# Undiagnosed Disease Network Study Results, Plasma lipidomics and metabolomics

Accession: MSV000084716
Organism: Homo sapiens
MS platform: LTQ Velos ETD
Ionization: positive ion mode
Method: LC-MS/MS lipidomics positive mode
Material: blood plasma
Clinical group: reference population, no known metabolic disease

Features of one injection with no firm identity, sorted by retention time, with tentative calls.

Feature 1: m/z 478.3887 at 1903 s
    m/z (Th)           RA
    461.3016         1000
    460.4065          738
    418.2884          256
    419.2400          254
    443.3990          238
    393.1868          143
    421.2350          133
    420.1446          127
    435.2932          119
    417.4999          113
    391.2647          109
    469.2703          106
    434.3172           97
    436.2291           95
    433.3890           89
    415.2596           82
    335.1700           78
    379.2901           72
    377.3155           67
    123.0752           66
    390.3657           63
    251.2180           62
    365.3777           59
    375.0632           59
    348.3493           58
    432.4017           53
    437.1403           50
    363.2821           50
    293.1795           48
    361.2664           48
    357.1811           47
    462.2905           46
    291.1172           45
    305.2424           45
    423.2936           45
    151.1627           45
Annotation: Tentative composition C29H52NO4+. A better scan would help confirm this.

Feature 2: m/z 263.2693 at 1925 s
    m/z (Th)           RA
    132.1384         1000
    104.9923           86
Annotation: Tentative composition C14H35N2O2+.
Peak formulas, by exact mass: 132.1384: C7H18NO+

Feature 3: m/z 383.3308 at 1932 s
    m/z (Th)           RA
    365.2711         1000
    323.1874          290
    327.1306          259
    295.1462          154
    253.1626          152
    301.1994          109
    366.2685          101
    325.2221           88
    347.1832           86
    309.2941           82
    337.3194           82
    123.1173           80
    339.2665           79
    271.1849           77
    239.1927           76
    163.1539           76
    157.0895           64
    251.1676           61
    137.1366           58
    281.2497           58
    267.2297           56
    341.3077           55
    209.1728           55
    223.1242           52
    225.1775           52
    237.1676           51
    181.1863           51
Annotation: Tentative composition C27H43O+. A better scan would help confirm this.

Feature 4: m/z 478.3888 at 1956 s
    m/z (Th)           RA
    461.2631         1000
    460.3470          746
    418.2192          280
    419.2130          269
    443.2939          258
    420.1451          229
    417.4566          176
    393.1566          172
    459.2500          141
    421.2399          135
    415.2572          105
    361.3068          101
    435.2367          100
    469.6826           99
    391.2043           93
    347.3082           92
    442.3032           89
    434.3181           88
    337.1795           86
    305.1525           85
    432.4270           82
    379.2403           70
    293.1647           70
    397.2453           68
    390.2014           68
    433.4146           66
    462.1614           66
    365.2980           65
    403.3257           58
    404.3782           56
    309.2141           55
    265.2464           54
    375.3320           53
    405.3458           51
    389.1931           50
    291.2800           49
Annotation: Tentative composition C29H52NO4+.

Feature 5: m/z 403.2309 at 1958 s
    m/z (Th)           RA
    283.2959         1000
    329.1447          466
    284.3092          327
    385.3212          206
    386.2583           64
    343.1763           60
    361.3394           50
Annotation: Tentative composition C20H35O8+. A better scan would help confirm this.

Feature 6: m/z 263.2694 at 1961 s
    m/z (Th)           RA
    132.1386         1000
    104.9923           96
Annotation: Tentative composition C14H35N2O2+.
Peak formulas, by exact mass: 132.1386: C7H18NO+

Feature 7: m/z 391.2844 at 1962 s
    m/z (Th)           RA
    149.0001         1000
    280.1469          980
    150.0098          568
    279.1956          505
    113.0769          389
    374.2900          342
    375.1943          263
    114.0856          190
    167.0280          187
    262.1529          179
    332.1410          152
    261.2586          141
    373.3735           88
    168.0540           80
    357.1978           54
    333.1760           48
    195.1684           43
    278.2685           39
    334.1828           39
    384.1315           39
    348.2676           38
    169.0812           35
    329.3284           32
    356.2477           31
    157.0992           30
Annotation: Tentative composition C24H39O4+. Much of the strong signal is not assigned to this ion.

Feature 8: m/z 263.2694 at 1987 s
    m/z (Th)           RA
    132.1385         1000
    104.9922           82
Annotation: Tentative composition C14H35N2O2+.
Peak formulas, by exact mass: 132.1385: C7H18NO+

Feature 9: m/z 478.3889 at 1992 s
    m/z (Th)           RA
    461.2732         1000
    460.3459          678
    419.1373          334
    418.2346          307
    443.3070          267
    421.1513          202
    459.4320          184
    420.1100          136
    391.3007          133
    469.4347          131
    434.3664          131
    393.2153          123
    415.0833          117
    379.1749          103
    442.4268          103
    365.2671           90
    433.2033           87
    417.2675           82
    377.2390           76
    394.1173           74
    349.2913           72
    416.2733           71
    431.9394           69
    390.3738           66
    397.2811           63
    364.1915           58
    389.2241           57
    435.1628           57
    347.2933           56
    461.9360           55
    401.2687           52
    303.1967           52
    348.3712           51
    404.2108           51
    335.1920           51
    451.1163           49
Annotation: Tentative composition C29H52NO4+.

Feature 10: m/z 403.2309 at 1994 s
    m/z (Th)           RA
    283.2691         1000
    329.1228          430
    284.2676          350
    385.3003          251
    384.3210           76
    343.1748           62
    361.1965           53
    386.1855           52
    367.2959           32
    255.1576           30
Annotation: Tentative composition C20H35O8+. A better scan would help confirm this.

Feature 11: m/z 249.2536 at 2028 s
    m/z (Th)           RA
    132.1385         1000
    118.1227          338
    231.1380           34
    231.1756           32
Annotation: Small ions: 132.1385 C7H18NO+, 118.1227 C6H16NO+. Formula: undetermined. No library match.

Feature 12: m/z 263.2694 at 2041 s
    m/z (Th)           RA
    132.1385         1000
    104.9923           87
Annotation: Tentative composition C14H35N2O2+.
Peak formulas, by exact mass: 132.1385: C7H18NO+
